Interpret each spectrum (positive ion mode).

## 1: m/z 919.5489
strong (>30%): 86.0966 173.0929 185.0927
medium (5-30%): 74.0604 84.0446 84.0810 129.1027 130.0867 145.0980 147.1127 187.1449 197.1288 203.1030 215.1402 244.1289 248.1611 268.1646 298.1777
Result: Low-mass fragments fit 173.0929 C7H13N2O3+, 147.1127 C6H15N2O2+, 130.0867 C6H12NO2+, 86.0966 C5H12N+, 84.0810 C5H10N+, 84.0446 C4H6NO+, 74.0604 C3H8NO+. RT = 227 s

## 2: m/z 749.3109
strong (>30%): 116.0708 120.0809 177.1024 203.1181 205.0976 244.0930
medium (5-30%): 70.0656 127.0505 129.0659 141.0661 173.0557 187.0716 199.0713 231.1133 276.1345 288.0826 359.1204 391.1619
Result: Tentative composition C32H45N8O13+. RT = 203 s.
Assigned peaks: 70.0656: C4H8N+; 116.0708: C5H10NO2+; 120.0809: C8H10N+; 127.0505: C5H7N2O2+; 129.0659: C5H9N2O2+; 141.0661: C6H9N2O2+; 173.0557: C6H9N2O4+; 177.1024: C10H13N2O+; 187.0716: C7H11N2O4+; 199.0713: C8H11N2O4+; 203.1181: C12H15N2O+; 205.0976: C11H13N2O2+; 231.1133: C13H15N2O2+; 244.0930: C9H14N3O5+; 276.1345: C14H18N3O3+; 288.0826: C10H14N3O7+

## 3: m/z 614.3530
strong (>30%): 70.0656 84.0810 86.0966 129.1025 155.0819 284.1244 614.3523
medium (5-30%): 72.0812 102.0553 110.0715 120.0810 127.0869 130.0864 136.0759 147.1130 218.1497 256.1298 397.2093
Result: Tentative composition C27H48N7O9+. RT = 234 s.
Assigned peaks: 70.0656: C4H8N+; 72.0812: C4H10N+; 84.0810: C5H10N+; 86.0966: C5H12N+; 102.0553: C4H8NO2+; 110.0715: C5H8N3+; 120.0810: C8H10N+; 127.0869: C6H11N2O+; 130.0864: C6H12NO2+; 136.0759: C8H10NO+; 147.1130: C6H15N2O2+; 155.0819: C7H11N2O2+; 218.1497: C9H20N3O3+; 256.1298: C11H18N3O4+; 284.1244: C12H18N3O5+; 397.2093: C18H29N4O6+; 614.3523: C27H48N7O9+ (precursor)

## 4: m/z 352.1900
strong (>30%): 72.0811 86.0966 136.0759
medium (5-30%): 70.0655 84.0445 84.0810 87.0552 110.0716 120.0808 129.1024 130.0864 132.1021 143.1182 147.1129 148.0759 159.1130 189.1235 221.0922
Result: Candidate ion formulas, none certain: C14H30N3O5S+, score 0.53. If right, neutral C14H29N3O5S, [M+H]+. If C14H30N3O5S+: fragments: 189.1235 C8H17N2O3+, 159.1130 C7H15N2O2+, 148.0759 C9H10NO+, 147.1129 C6H15N2O2+, 143.1182 C7H15N2O+, 136.0759 C8H10NO+, 132.1021 C6H14NO2+, 130.0864 C6H12NO2+, 120.0808 C8H10N+, 110.0716 C5H8N3+, 87.0552 C3H7N2O+, 86.0966 C5H12N+, 84.0810 C5H10N+, 84.0445 C4H6NO+, 72.0811 C4H10N+, 70.0655 C4H8N+. RT = 205 s

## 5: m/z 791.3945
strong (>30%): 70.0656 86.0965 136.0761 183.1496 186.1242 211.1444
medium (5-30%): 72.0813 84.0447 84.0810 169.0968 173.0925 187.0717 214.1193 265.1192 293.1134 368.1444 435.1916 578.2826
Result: C36H55N8O12+; most likely C36H54N8O12 as [M+H]+. No structure assigned. Class: Polypeptides. RT = 231 s.
Assigned peaks: 70.0656: C4H8N+; 72.0813: C4H10N+; 84.0447: C4H6NO+; 84.0810: C5H10N+; 86.0965: C5H12N+; 136.0761: C8H10NO+; 169.0968: C8H13N2O2+; 173.0925: C7H13N2O3+; 183.1496: C10H19N2O+; 186.1242: C8H16N3O2+; 187.0717: C7H11N2O4+; 211.1444: C11H19N2O2+; 214.1193: C9H16N3O3+; 293.1134: C14H17N2O5+; 368.1444: C28H18N+; 435.1916: C25H27N2O5+; 578.2826: C27H40N5O9+

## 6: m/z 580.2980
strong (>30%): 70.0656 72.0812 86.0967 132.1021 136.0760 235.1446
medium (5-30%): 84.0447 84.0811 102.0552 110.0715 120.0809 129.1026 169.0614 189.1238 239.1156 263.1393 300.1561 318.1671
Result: Low-mass fragments fit 169.0614 C7H9N2O3+, 136.0760 C8H10NO+, 132.1021 C6H14NO2+, 120.0809 C8H10N+, 110.0715 C5H8N3+, 102.0552 C4H8NO2+, 86.0967 C5H12N+, 84.0811 C5H10N+, 84.0447 C4H6NO+, 72.0812 C4H10N+, 70.0656 C4H8N+. Candidate ion formulas, none certain: C27H42N5O9+, score 0.11. RT = 231 s

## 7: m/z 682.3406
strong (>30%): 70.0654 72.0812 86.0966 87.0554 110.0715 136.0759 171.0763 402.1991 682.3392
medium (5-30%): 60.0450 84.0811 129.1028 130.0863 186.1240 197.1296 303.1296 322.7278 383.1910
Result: C28H49N7NaO11+; most likely C28H49N7O11 as [M+Na]+. No structure assigned. Another ion of the same compound would help confirm this. RT = 203 s.
Assigned peaks: 60.0450: C2H6NO+; 70.0654: C4H8N+; 72.0812: C4H10N+; 84.0811: C5H10N+; 86.0966: C5H12N+; 87.0554: C3H7N2O+; 110.0715: C5H8N3+; 130.0863: C6H12NO2+; 136.0759: C8H10NO+; 171.0763: C7H11N2O3+; 186.1240: C8H16N3O2+; 402.1991: C16H28N5O7+; 682.3392: C28H49N7NaO11+ (precursor)

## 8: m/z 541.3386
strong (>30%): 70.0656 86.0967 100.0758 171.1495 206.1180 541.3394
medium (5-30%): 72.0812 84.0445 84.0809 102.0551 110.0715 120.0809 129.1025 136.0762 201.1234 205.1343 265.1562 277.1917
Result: Low-mass fragments fit 171.1495 C9H19N2O+, 136.0762 C8H10NO+, 120.0809 C8H10N+, 110.0715 C5H8N3+, 102.0551 C4H8NO2+, 100.0758 C5H10NO+, 86.0967 C5H12N+, 84.0809 C5H10N+, 84.0445 C4H6NO+, 72.0812 C4H10N+, 70.0656 C4H8N+. Candidate ion formulas, none certain: C30H45N4O5+, score 0.25. RT = 233 s

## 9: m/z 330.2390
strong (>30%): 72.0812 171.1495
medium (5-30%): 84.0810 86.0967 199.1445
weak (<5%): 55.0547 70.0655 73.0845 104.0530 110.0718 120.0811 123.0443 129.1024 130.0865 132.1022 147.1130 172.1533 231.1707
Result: C16H32N3O4+; most likely C16H31N3O4 as [M+H]+. No structure assigned. RT = 214 s.
Structure candidates for C16H31N3O4 [M+H]+, most likely first: Val-Val-Leu, CC(C)CC(NC(=O)C(NC(=O)C(N)C(C)C)C(C)C)C(=O)O, p=0.29; Val-Val-Ile, CCC(C)C(NC(=O)C(NC(=O)C(N)C(C)C)C(C)C)C(=O)O, p=0.18; none of these, p=0.53
Assigned peaks: 72.0812: C4H10N+; 84.0810: C5H10N+; 86.0967: C5H12N+; 171.1495: C9H19N2O+; 199.1445: C10H19N2O2+; 231.1707: C11H23N2O3+ (C5H9NO lost)

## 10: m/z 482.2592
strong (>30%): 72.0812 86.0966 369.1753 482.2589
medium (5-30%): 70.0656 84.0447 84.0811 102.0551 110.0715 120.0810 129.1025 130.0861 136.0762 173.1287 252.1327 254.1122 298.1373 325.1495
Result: Low-mass fragments fit 173.1287 C8H17N2O2+, 136.0762 C8H10NO+, 130.0861 C6H12NO2+, 120.0810 C8H10N+, 110.0715 C5H8N3+, 102.0551 C4H8NO2+, 86.0966 C5H12N+, 84.0811 C5H10N+, 84.0447 C4H6NO+, 72.0812 C4H10N+, 70.0656 C4H8N+. RT = 218 s

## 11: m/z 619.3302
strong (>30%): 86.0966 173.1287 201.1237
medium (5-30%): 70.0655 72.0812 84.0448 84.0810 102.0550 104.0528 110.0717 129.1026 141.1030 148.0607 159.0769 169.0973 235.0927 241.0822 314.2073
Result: Low-mass fragments fit 173.1287 C8H17N2O2+, 169.0973 C8H13N2O2+, 159.0769 C6H11N2O3+, 148.0607 C5H10NO4+, 141.1030 C7H13N2O+, 110.0717 C5H8N3+, 102.0550 C4H8NO2+, 86.0966 C5H12N+, 84.0810 C5H10N+, 84.0448 C4H6NO+, 72.0812 C4H10N+, 70.0655 C4H8N+. Candidate ion formulas, none certain: C26H47N6O11+, score 0.45. RT = 209 s

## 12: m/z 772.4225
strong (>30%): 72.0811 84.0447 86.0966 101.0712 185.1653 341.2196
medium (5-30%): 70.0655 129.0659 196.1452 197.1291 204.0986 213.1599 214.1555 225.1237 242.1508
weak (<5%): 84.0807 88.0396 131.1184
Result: Low-mass fragments fit 129.0659 C5H9N2O2+, 101.0712 C4H9N2O+, 86.0966 C5H12N+, 84.0447 C4H6NO+, 72.0811 C4H10N+, 70.0655 C4H8N+. RT = 235 s

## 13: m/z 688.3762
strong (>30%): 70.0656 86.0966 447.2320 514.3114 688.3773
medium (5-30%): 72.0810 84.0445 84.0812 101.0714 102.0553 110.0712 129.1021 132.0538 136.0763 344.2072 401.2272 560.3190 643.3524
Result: C30H51N9NaO8+; most likely C30H51N9O8 as [M+Na]+. No structure assigned. Another ion of the same compound would help confirm this. RT = 211 s.
Assigned peaks: 70.0656: C4H8N+; 72.0810: C4H10N+; 84.0445: C4H6NO+; 84.0812: C5H10N+; 86.0966: C5H12N+; 101.0714: C4H9N2O+; 102.0553: C4H8NO2+; 110.0712: C5H8N3+; 132.0538: C5H7N3Na+; 136.0763: C8H10NO+; 688.3773: C30H51N9NaO8+ (precursor)

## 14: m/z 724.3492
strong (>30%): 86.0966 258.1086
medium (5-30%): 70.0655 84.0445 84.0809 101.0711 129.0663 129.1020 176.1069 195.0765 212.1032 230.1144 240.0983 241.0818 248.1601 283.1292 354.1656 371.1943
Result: Candidate ion formulas, none certain: C31H54N3O16+, score 0.75. If right, neutral C31H53N3O16, [M+H]+. If C31H54N3O16+: assigned ions: 354.1656 C16H24N3O6+, 283.1292 C13H19N2O5+, 258.1086 C10H16N3O5+, 248.1601 C10H22N3O4+, 241.0818 C10H13N2O5+, 240.0983 C10H14N3O4+, 230.1144 C9H16N3O4+, 212.1032 C9H14N3O3+, 195.0765 C9H11N2O3+, 176.1069 C11H14NO+, 129.0663 C5H9N2O2+, 101.0711 C4H9N2O+, 86.0966 C5H12N+, 84.0809 C5H10N+, 84.0445 C4H6NO+, 70.0655 C4H8N+. RT = 205 s

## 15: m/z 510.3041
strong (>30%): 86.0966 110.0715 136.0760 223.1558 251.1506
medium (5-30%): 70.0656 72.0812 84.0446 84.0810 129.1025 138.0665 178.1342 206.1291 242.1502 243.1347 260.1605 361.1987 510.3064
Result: C23H40N7O6+; most likely C23H39N7O6 as [M+H]+. No structure assigned. RT = 215 s.
Assigned peaks: 70.0656: C4H8N+; 72.0812: C4H10N+; 84.0446: C4H6NO+; 84.0810: C5H10N+; 86.0966: C5H12N+; 110.0715: C5H8N3+; 136.0760: C8H10NO+; 138.0665: C6H8N3O+; 178.1342: C10H16N3+; 206.1291: C11H16N3O+; 223.1558: C11H19N4O+; 242.1502: C11H20N3O3+; 251.1506: C12H19N4O2+; 260.1605: C11H22N3O4+; 361.1987: C17H25N6O3+; 510.3064: C23H40N7O6+ (precursor)

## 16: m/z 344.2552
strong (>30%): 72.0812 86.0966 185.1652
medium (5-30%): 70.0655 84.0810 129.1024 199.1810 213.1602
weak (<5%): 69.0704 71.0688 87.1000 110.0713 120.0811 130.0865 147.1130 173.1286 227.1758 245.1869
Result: [M+H]+ of C17H33N3O4; a weak lead is Val-Leu-Ile, CCC(C)C(NC(=O)C(CC(C)C)NC(=O)C(N)C(C)C)C(=O)O or something close to it. Class: Polypeptides. RT = 234 s.
Structure candidates for C17H33N3O4 [M+H]+, most likely first: Val-Ile-Ile, CCC(C)C(NC(=O)C(NC(=O)C(N)C(C)C)C(C)CC)C(=O)O, p=0.06; Val-Ile-Leu, CCC(C)C(NC(=O)C(N)C(C)C)C(=O)NC(CC(C)C)C(=O)O, p=0.04; Val-Leu-Ile, CCC(C)C(NC(=O)C(CC(C)C)NC(=O)C(N)C(C)C)C(=O)O, p=0.03; none of these, p=0.87
Assigned peaks: 70.0655: C4H8N+; 72.0812: C4H10N+; 84.0810: C5H10N+; 86.0966: C5H12N+; 185.1652: C10H21N2O+; 199.1810: C11H23N2O+; 213.1602: C11H21N2O2+; 245.1869: C12H25N2O3+ (C5H9NO lost)

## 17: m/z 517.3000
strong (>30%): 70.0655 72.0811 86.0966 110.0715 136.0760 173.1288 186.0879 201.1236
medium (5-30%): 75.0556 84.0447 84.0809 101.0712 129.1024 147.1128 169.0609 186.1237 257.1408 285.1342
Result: C22H41N6O8+; most likely C22H40N6O8 as [M+H]+. No structure assigned. RT = 200 s.
Assigned peaks: 70.0655: C4H8N+; 72.0811: C4H10N+; 75.0556: C2H7N2O+; 84.0447: C4H6NO+; 84.0809: C5H10N+; 86.0966: C5H12N+; 101.0712: C4H9N2O+; 110.0715: C5H8N3+; 136.0760: C8H10NO+; 147.1128: C6H15N2O2+; 169.0609: C7H9N2O3+; 173.1288: C8H17N2O2+; 186.0879: C7H12N3O3+; 186.1237: C8H16N3O2+; 201.1236: C9H17N2O3+; 257.1408: C14H17N4O+; 285.1342: C14H21O6+

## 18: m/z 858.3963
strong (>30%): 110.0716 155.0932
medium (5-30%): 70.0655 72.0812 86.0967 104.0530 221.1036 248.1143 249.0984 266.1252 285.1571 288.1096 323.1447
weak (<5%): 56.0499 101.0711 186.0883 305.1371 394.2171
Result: Tentative composition C35H60N11O10S2+. RT = 228 s.
Assigned peaks: 56.0499: C3H6N+; 70.0655: C4H8N+; 72.0812: C4H10N+; 86.0967: C5H12N+; 101.0711: C4H9N2O+; 104.0530: C4H10NS+; 110.0716: C5H8N3+; 155.0932: C6H11N4O+; 186.0883: C7H12N3O3+; 323.1447: C12H23N2O8+

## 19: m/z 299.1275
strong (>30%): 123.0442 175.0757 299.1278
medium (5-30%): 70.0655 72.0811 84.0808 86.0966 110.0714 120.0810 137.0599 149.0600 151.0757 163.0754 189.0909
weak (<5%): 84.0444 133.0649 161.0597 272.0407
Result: Low-mass fragments fit 151.0757 C9H11O2+, 137.0599 C8H9O2+, 123.0442 C7H7O2+, 120.0810 C8H10N+, 110.0714 C5H8N3+, 86.0966 C5H12N+, 84.0808 C5H10N+, 72.0811 C4H10N+, 70.0655 C4H8N+. RT = 203 s

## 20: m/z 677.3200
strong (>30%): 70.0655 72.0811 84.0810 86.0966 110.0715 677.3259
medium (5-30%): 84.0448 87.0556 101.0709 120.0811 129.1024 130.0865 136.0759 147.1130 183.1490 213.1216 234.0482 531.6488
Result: Low-mass fragments fit 147.1130 C6H15N2O2+, 136.0759 C8H10NO+, 130.0865 C6H12NO2+, 120.0811 C8H10N+, 110.0715 C5H8N3+, 101.0709 C4H9N2O+, 87.0556 C3H7N2O+, 86.0966 C5H12N+, 84.0810 C5H10N+, 84.0448 C4H6NO+, 72.0811 C4H10N+, 70.0655 C4H8N+. RT = 220 s

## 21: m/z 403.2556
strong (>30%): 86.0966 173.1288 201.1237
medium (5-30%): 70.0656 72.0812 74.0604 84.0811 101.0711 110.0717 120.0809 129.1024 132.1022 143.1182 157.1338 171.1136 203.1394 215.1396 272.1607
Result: C18H35N4O6+; most likely C18H34N4O6 as [M+H]+. No structure assigned. RT = 214 s.
Assigned peaks: 70.0656: C4H8N+; 72.0812: C4H10N+; 74.0604: C3H8NO+; 84.0811: C5H10N+; 86.0966: C5H12N+; 101.0711: C4H9N2O+; 110.0717: C5H8N3+; 120.0809: C8H10N+; 132.1022: C6H14NO2+; 143.1182: C7H15N2O+; 157.1338: C8H17N2O+; 171.1136: C8H15N2O2+; 173.1288: C8H17N2O2+; 201.1237: C9H17N2O3+; 203.1394: C9H19N2O3+; 215.1396: C10H19N2O3+; 272.1607: C12H22N3O4+

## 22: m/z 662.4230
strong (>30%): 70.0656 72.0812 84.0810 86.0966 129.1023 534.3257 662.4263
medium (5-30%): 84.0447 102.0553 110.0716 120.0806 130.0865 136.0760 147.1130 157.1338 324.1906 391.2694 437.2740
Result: Low-mass fragments fit 157.1338 C8H17N2O+, 147.1130 C6H15N2O2+, 136.0760 C8H10NO+, 130.0865 C6H12NO2+, 120.0806 C8H10N+, 110.0716 C5H8N3+, 102.0553 C4H8NO2+, 86.0966 C5H12N+, 84.0810 C5H10N+, 84.0447 C4H6NO+, 72.0812 C4H10N+, 70.0656 C4H8N+. RT = 223 s

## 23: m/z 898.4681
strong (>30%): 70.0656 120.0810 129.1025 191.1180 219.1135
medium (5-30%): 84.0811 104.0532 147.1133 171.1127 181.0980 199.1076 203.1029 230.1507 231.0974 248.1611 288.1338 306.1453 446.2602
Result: Tentative composition C43H64N9O12+. Class: Carboxylic acids and derivatives. RT = 229 s.
Assigned peaks: 70.0656: C4H8N+; 84.0811: C5H10N+; 120.0810: C8H10N+; 147.1133: C6H15N2O2+; 171.1127: C8H15N2O2+; 181.0980: C9H13N2O2+; 191.1180: C11H15N2O+; 199.1076: C9H15N2O3+; 203.1029: C8H15N2O4+; 219.1135: C12H15N2O2+; 230.1507: C10H20N3O3+; 231.0974: C9H15N2O5+; 248.1611: C10H22N3O4+; 288.1338: C15H18N3O3+; 306.1453: C15H20N3O4+

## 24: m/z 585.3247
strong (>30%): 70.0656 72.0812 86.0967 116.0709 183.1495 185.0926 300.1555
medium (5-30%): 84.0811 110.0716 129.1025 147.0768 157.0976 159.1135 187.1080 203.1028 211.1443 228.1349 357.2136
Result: C26H45N6O9+; most likely C26H44N6O9 as [M+H]+. No structure assigned. Class: Polypeptides. RT = 224 s.
Assigned peaks: 70.0656: C4H8N+; 72.0812: C4H10N+; 84.0811: C5H10N+; 86.0967: C5H12N+; 110.0716: C5H8N3+; 116.0709: C5H10NO2+; 147.0768: C5H11N2O3+; 157.0976: C7H13N2O2+; 159.1135: C7H15N2O2+; 183.1495: C10H19N2O+; 185.0926: C8H13N2O3+; 187.1080: C8H15N2O3+; 203.1028: C8H15N2O4+; 211.1443: C11H19N2O2+; 228.1349: C10H18N3O3+; 300.1555: C13H22N3O5+

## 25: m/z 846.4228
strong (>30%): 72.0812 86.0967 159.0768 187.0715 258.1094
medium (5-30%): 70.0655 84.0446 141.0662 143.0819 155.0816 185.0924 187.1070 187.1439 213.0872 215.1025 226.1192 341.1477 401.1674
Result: Low-mass fragments fit 159.0768 C6H11N2O3+, 155.0816 C7H11N2O2+, 143.0819 C6H11N2O2+, 141.0662 C6H9N2O2+, 86.0967 C5H12N+, 84.0446 C4H6NO+, 72.0812 C4H10N+, 70.0655 C4H8N+. RT = 230 s

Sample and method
Sample origin: Mus musculus
Instrument: Q Exactive
Method: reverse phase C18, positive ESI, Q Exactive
Material: caecum
Extract: methanol-water (1:1)
Data set: ABX 3D Mouse Plates 1-16
MassIVE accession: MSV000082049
